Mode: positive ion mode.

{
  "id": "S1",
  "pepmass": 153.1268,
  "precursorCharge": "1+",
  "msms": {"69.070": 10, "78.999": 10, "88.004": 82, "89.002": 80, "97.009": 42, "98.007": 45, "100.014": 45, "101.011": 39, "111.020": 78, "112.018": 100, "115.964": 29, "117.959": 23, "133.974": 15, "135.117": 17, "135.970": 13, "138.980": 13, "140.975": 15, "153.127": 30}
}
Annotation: Best ion formula, uncertain: C10H17O+. Much of the strong signal is not assigned to this ion. Elutes at 465 s.

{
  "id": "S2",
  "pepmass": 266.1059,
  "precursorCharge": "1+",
  "msms": {"67.054": [5, "C5H7+"], "69.070": [38, "C5H9+"], "81.070": [16, "C6H9+"], "93.070": [7, "C7H9+"], "95.086": [18, "C7H11+"], "107.085": [6, "C8H11+"], "109.101": [14, "C8H13+"], "121.101": 4, "135.117": 6, "181.013": 46, "198.044": [100, "C6H8N5OS+ (loss of C5H8)"], "201.072": 33, "202.073": 6, "210.044": [62, "C7H8N5OS+ (loss of C4H8)"], "225.002": 7, "243.014": 10, "247.169": 11, "266.108": [22, "precursor"]}
}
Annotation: Best ion formula, uncertain: C11H16N5OS+. The call may need more than this one scan. Confidence 0.82. Elutes at 303 s.
Chance of each structure for C11H15N5OS [M+H]+: CSc1nc(NCC=C(C)C)c2[nH]c(=O)[nH]c2n1 (in silico) (0.10); other (0.90)

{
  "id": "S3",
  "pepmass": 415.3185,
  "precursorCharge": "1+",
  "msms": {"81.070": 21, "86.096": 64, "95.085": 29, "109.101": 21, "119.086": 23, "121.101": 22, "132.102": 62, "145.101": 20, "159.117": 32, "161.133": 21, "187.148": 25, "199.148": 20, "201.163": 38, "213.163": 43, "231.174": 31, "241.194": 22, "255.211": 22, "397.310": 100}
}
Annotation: Losses from the precursor: H2O to 397.310. By mass alone: 161.133 C12H17+, 159.117 C12H15+, 145.101 C11H13+, 132.102 C6H14NO2+, 121.101 C9H13+, 119.086 C9H11+, 109.101 C8H13+, 95.085 C7H11+, 86.096 C5H12N+, 81.070 C6H9+. Commonly read as 86.096 (leucine or isoleucine immonium), though other structures fit. No formula scored well. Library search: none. Elutes at 467 s.

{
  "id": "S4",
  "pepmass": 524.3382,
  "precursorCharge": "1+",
  "msms": {"86.059": 5, "104.053": [22, "C4H10NS+"], "116.849": 5, "120.114": 4, "126.022": [6, "C2H8NO3S+"], "135.118": [5, "C10H15+"], "150.058": [100, "C5H12NO2S+"], "161.133": 6, "195.130": 6, "201.165": [6, "C15H21+"], "215.180": [10, "C16H23+"], "229.195": [5, "C17H25+"], "239.180": [6, "C18H23+"], "254.118": 4, "257.189": [5, "C18H25O+"], "321.257": 37, "339.268": [28, "C24H35O+"], "488.321": 8}
}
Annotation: Likely Met-DCA, CSCCC(NC(=O)CCC(C)C1CCC2C3CCC4CC(O)CCC4(C)C3CC(O)C12C)C(=O)O or a close isomer (C29H49NO5S, [M+H]+). Class: Steroids and steroid derivatives. A better scan would help confirm this. Confidence 0.83. Elutes at 389 s.
Chance of each structure for C29H49NO5S [M+H]+: Met-DCA, CSCCC(NC(=O)CCC(C)C1CCC2C3CCC4CC(O)CCC4(C)C3CC(O)C12C)C(=O)O (0.37); Met-CDCA, CSCCC(NC(=O)CCC(C)C1CCC2C3C(O)CC4CC(O)CCC4(C)C3CCC12C)C(=O)O (0.04); other (0.59)

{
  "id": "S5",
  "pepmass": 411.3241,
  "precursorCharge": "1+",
  "msms": {"83.085": [10, "C6H11+"], "95.085": [10, "C7H11+"], "107.086": [12, "C8H11+"], "109.101": [15, "C8H13+"], "119.085": [11, "C9H11+"], "145.101": [24, "C11H13+"], "147.117": [9, "C11H15+"], "159.117": [21, "C12H15+"], "161.132": [10, "C12H17+"], "189.005": 13, "213.165": 16, "227.180": [13, "C17H23+"], "241.194": [12, "C18H25+"], "255.211": [16, "C19H27+"], "271.085": 16, "299.115": 11, "343.026": 11, "411.326": [100, "precursor"]}
}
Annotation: Best ion formula, uncertain: C28H43O2+. Confidence 0.84. Elutes at 420 s.

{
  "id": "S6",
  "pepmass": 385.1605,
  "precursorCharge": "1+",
  "msms": {"60.081": 1, "81.070": [1, "C6H9+"], "85.028": [23, "C4H5O2+"], "95.086": [1, "C7H11+"], "97.101": [2, "C7H13+"], "109.101": [4, "C8H13+"], "113.096": [2, "C7H13O+"], "119.085": [1, "C9H11+"], "147.116": [2, "C11H15+"], "187.148": [1, "C14H19+"], "239.180": 2, "240.182": 2, "266.198": 4, "325.237": 4, "348.275": 2, "357.170": 4, "367.188": 5, "385.161": [100, "precursor"]}
}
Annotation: Best ion formula, uncertain: C20H26NaO6+. Confidence 0.80. Elutes at 363 s.

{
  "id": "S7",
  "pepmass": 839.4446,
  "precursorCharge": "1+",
  "msms": {"130.065": [15, "C9H8N+"], "166.086": [41, "C9H12NO2+"], "180.102": [17, "C10H14NO2+"], "291.170": [17, "C16H23N2O3+"], "294.135": 3, "295.144": [100, "C18H19N2O2+"], "303.170": [10, "C17H23N2O3+"]}
}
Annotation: Best ion formula, uncertain: C50H59N6O6+. Another ion of the same compound would help confirm this. Confidence 0.78. Elutes at 318 s.

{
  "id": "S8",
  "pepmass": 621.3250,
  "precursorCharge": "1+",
  "msms": {"148.076": [47, "C9H10NO+"], "164.053": 5, "166.086": [13, "C9H12NO2+"], "180.102": [100, "C10H14NO2+"], "208.043": 6, "229.134": [4, "C14H17N2O+"], "231.148": [5, "C14H19N2O+"], "271.144": [21, "C16H19N2O2+"], "273.160": [20, "C16H21N2O2+"], "289.100": [10, "C23H13+"], "289.155": [64, "C16H21N2O3+"], "299.138": [7, "C17H19N2O3+"], "301.155": [8, "C17H21N2O3+"], "305.186": [5, "C17H25N2O3+"], "331.110": 38, "331.164": [6, "C18H23N2O4+"], "371.161": [4, "C20H23N2O5+"], "496.186": 17}
}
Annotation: Best ion formula, uncertain: C34H45N4O7+. Confidence 0.65. Elutes at 324 s.

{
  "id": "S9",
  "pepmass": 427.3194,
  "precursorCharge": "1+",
  "msms": {"81.070": [18, "C6H9+"], "85.028": [21, "C4H5O2+"], "95.085": [27, "C7H11+"], "107.086": [24, "C8H11+"], "109.101": [26, "C8H13+"], "121.101": [21, "C9H13+"], "133.101": [17, "C10H13+"], "145.101": [23, "C11H13+"], "159.117": [29, "C12H15+"], "161.133": [20, "C12H17+"], "173.133": [22, "C13H17+"], "213.163": [25, "C16H21+"], "215.178": [18, "C16H23+"], "217.049": 41, "253.195": [35, "C19H25+"], "255.210": [66, "C19H27+"], "282.234": [23, "C21H30+•"], "409.312": 100}
}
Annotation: Ion formula C28H43O3+; adduct and structure open. Class: Steroids and steroid derivatives. Confidence 1.00. Elutes at 414 s.

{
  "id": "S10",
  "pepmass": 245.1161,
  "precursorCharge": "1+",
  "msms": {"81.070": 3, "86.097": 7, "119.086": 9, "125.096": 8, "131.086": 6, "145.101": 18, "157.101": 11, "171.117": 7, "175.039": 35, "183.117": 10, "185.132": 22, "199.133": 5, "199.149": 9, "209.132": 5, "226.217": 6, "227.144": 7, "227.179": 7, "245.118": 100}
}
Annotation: Losses from the precursor: C2H2O3 to 171.117. By mass alone: 171.117 C13H15+, 157.101 C12H13+, 145.101 C11H13+, 131.086 C10H11+, 125.096 C8H13O+, 119.086 C9H11+, 86.097 C5H12N+, 81.070 C6H9+. Commonly read as 86.097 (leucine or isoleucine immonium), though other structures fit. No formula scored well. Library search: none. Elutes at 306 s.

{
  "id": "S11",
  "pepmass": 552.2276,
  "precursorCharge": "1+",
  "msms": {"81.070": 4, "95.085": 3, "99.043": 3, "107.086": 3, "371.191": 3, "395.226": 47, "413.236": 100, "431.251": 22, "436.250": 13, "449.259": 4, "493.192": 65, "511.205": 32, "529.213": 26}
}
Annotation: Formula candidates: C20H40N3NaO11P+, score 0.40. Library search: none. Elutes at 332 s.

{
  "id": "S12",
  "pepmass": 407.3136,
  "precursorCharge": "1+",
  "msms": {"57.070": [100, "C4H9+"], "69.070": [93, "C5H9+"], "71.086": [77, "C5H11+"], "81.070": [21, "C6H9+"], "83.085": [99, "C6H11+"], "85.101": [37, "C6H13+"], "97.101": [85, "C7H13+"], "109.101": [26, "C8H13+"], "111.117": [49, "C8H15+"], "121.101": [23, "C9H13+"], "151.075": [30, "C9H11O2+"], "163.075": [28, "C10H11O2+"], "165.091": [46, "C10H13O2+"], "177.091": [36, "C11H13O2+"], "212.119": [27, "C15H16O+•"], "217.122": [29, "C14H17O2+"], "231.138": 25, "245.154": 31}
}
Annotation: Best ion formula, uncertain: C25H43O4+. Confidence 0.69. Elutes at 445 s.

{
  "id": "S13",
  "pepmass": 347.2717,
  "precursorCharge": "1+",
  "msms": {"81.070": [6, "C6H9+"], "95.085": [5, "C7H11+"], "97.101": [10, "C7H13+"], "105.070": [10, "C8H9+"], "109.101": 3, "115.087": 3, "121.101": [5, "C9H13+"], "123.055": 25, "157.101": [5, "C12H13+"], "239.179": [10, "C18H23+"], "251.179": [15, "C19H23+ (loss of C7H12)"], "265.195": [100, "C20H25+ (loss of C6H10)"], "277.195": [51, "C21H25+ (loss of C5H10)"], "286.215": 5, "291.211": [5, "C22H27+ (loss of C4H8)"], "329.210": 10, "330.206": 3, "347.272": [49, "precursor"]}
}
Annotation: Best ion formula, uncertain: C26H35+. Another ion of the same compound would help confirm this. Confidence 0.64. Elutes at 365 s.

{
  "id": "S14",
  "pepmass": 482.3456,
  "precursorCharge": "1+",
  "msms": {"95.086": [6, "C7H11+"], "121.101": [6, "C9H13+"], "139.076": [8, "C8H11O2+"], "145.102": [9, "C11H13+"], "145.878": 5, "251.180": [24, "C19H23+"], "281.227": 52, "283.206": 12, "299.235": 9, "329.212": 13, "367.293": 6, "375.268": 10, "383.292": 8, "393.277": [84, "C27H37O2+ (loss of H11NO4)"], "411.289": [100, "C27H39O3+ (loss of H9NO3)"], "429.300": [46, "C27H41O4+ (loss of 2 H2O + NH3)"], "441.301": 12, "463.179": 6}
}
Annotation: C27H48NO6+; most likely C27H44O6 as [M+NH4]+. No structure assigned. Class: Steroids and steroid derivatives. A better scan would help confirm this. Confidence 0.88. Elutes at 335 s.
Chance of each structure for C27H44O6 [M+NH4]+: Ecdysone, CC(C(O)CCC(C)(C)O)C1CCC2(O)C3=CC(=O)C4CC(O)C(O)CC4(C)C3CCC12C (0.14); Ponasterone A, CC(C)CCC(O)C(C)(O)C1CCC2(O)C3=CC(=O)C4CC(O)C(O)CC4(C)C3CCC12C (0.07); CC(=CCCC(C)C1CCC2C3C(O)CC4CC(O)CC(O)C4(C)C3CC(O)C12C)C(=O)O (0.03); other (0.76)

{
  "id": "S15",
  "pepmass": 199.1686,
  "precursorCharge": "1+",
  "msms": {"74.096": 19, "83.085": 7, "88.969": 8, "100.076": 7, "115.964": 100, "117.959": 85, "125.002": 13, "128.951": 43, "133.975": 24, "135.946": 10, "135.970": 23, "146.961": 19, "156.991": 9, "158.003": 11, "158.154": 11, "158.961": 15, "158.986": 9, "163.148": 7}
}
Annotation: Best ion formula, uncertain: C12H23O2+. The call may need more than this one scan. Much of the strong signal is not assigned to this ion. Elutes at 417 s.

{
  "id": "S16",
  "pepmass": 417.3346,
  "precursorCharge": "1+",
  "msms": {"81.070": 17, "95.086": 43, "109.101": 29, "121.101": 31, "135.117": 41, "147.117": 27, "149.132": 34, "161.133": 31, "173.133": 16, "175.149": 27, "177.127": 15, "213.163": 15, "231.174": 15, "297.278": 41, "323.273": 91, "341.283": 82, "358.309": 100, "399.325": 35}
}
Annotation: Losses from the precursor: H2O to 399.325. By mass alone: 161.133 C12H17+, 149.132 C11H17+, 147.117 C11H15+, 135.117 C10H15+, 121.101 C9H13+, 109.101 C8H13+, 95.086 C7H11+, 81.070 C6H9+. No formula scored well. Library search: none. Elutes at 414 s.

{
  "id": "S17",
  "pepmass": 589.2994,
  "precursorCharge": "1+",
  "msms": {"124.076": [4, "C7H10NO+"], "180.102": [80, "C10H14NO2+"], "297.124": 3, "299.139": [100, "C17H19N2O3+"], "301.154": 3, "303.170": [16, "C17H23N2O3+"], "348.207": [9, "C22H26N3O+"], "392.197": [5, "C23H26N3O3+"], "405.203": 2, "406.212": [7, "C24H28N3O3+"], "421.234": [7, "C22H33N2O6+"], "447.213": 3, "464.218": [38, "C26H30N3O5+"], "465.225": [12, "C26H31N3O5+•"], "466.232": 3}
}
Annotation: [M+H]+ of C33H40N4O6; a weak lead is C=CC1=C(C)C(Cc2[nH]c(Cc3[nH]c(C=C4NC(=O)C(C)=C4CC)c(C)c3CCC(=O)O)c(CCC(=O)O)c2C)NC1=O or something close to it. Class: Tetrapyrroles and derivatives. Confidence 0.51. Elutes at 474 s.

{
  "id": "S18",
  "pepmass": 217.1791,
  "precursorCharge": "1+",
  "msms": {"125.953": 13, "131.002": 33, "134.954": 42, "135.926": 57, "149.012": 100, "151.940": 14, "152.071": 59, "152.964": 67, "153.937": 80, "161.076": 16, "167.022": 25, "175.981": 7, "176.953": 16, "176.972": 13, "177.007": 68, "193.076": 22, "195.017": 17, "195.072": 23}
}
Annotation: Ion formula C12H25O3+; adduct and structure open. Another ion of the same compound would help confirm this. Much of the strong signal is not assigned to this ion. Elutes at 357 s.

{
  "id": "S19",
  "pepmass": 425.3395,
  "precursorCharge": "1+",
  "msms": {"69.070": [11, "C5H9+"], "81.070": [14, "C6H9+"], "83.085": 3, "95.085": [14, "C7H11+"], "97.101": 4, "109.101": [10, "C8H13+"], "123.117": [9, "C9H15+"], "137.133": [8, "C10H17+"], "149.132": 3, "165.091": [100, "C10H13O2+"], "191.106": 3, "203.108": 3, "205.122": [10, "C13H17O2+"], "217.123": [9, "C14H17O2+"], "231.137": 2, "288.981": 13, "306.989": 3, "343.130": 9}
}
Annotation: [M+H]+ of C29H44O2; best candidate, uncertain: alpha-Tocotrienol, CC(C)=CCCC(C)=CCCC(C)=CCCC1(C)CCc2c(C)c(O)c(C)c(C)c2O1. Class: Prenol lipids. Confidence 0.64. Elutes at 443 s.
Chance of each structure for C29H44O2 [M+H]+: alpha-Tocotrienol, CC(C)=CCCC(C)=CCCC(C)=CCCC1(C)CCc2c(C)c(O)c(C)c(C)c2O1 (0.64); C=CC(=C(C)CCC=C(C)CCCC(C)C)C1(C)CCc2c(C)c(O)c(C)c(C)c2O1 (0.03); other (0.33)

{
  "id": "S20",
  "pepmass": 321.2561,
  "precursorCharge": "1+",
  "msms": {"81.070": [7, "C6H9+"], "95.085": [11, "C7H11+"], "105.070": [10, "C8H9+"], "107.086": [6, "C8H11+"], "109.101": [7, "C8H13+"], "121.101": [7, "C9H13+"], "131.085": [5, "C10H11+"], "135.117": [5, "C10H15+"], "145.101": [5, "C11H13+"], "147.117": [5, "C11H15+"], "159.117": [7, "C12H15+"], "161.133": [5, "C12H17+"], "203.180": [7, "C15H23+"], "211.148": [5, "C16H19+"], "217.195": [5, "C16H25+"], "225.164": [6, "C17H21+ (loss of C7H12)"], "265.194": [5, "C20H25+ (loss of C4H8)"], "321.257": [100, "precursor"]}
}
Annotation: Best ion formula, uncertain: C24H33+. Confidence 0.55. Elutes at 334 s.

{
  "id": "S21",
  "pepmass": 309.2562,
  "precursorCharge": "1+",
  "msms": {"81.070": [5, "C6H9+"], "95.085": [7, "C7H11+"], "105.070": [4, "C8H9+"], "107.085": [6, "C8H11+"], "109.101": [5, "C8H13+"], "121.101": [4, "C9H13+"], "135.117": [3, "C10H15+"], "147.117": [5, "C11H15+"], "149.133": [4, "C11H17+"], "159.117": [4, "C12H15+"], "167.089": 21, "199.148": [12, "C15H19+"], "201.164": [6, "C15H21+"], "213.164": [9, "C16H21+ (loss of C7H12)"], "215.179": [9, "C16H23+ (loss of C7H10)"], "227.179": [5, "C17H23+ (loss of C6H10)"], "253.195": [5, "C19H25+ (loss of C4H8)"], "309.257": [100, "precursor"]}
}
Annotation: Best ion formula, uncertain: C23H33+. Another ion of the same compound would help confirm this. Confidence 0.60. Elutes at 424 s.

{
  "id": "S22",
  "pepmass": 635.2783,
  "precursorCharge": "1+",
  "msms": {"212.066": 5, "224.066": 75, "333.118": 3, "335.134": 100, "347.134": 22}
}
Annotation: Formula candidates: C27H49NaO13P+, score 0.14. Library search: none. Elutes at 482 s.

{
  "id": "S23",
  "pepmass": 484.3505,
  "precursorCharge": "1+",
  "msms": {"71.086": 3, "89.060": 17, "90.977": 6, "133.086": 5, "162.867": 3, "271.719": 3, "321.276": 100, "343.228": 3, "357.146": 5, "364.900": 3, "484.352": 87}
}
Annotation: By mass alone: 89.060 C4H9O2+. Commonly read as 89.060 (polyethylene glycol unit), though other structures fit. Formula candidates: C29H46N3O3+, score 0.08. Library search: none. Elutes at 480 s.

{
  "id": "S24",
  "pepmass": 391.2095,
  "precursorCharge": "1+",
  "msms": {"81.070": [12, "C6H9+"], "93.070": [4, "C7H9+"], "95.086": 3, "99.080": [6, "C6H11O+"], "109.065": [8, "C7H9O+"], "121.101": [5, "C9H13+"], "133.101": [5, "C10H13+"], "141.091": [11, "C8H13O2+"], "147.116": 3, "149.023": [8, "C8H5O3+"], "151.112": 3, "163.112": [5, "C11H15O+"], "181.086": [5, "C10H13O3+"], "195.102": [4, "C11H15O3+"], "197.081": [100, "C10H13O4+"], "231.101": [7, "C14H15O3+"], "235.096": [7, "C13H15O4+"], "237.112": [6, "C13H17O4+"]}
}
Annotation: Best ion formula, uncertain: C22H31O6+. Confidence 0.70. Elutes at 455 s.

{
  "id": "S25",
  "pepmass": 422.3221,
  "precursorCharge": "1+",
  "msms": {"80.948": 2, "140.068": [10, "C5H11NNaO2+"], "157.146": 2, "217.935": 1, "235.025": 3, "309.937": 2, "323.255": [16, "C18H36NaO3+ (loss of C5H9NO)"], "422.324": [100, "precursor"]}
}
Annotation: Best ion formula, uncertain: C23H45NNaO4+. Confidence 0.72. Elutes at 454 s.
Chance of each structure for C23H45NO4 [M+Na]+: 5-[(4,4-dimethyl-1,3-oxazolidin-3-yl)oxy]octadecanoic acid, CCCCCCCCCCCCCC(CCCC(=O)O)ON1COCC1(C)C (0.09); (2,2-diheptyl-1,3-dioxolan-4-yl)methyl N-butylcarbamate, CCCCCCCC1(CCCCCCC)OCC(COC(=O)NCCCC)O1 (0.03); other (0.88)

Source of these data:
Sample origin: Panthera pardus
Mass spectrometer: Q Exactive
Preparation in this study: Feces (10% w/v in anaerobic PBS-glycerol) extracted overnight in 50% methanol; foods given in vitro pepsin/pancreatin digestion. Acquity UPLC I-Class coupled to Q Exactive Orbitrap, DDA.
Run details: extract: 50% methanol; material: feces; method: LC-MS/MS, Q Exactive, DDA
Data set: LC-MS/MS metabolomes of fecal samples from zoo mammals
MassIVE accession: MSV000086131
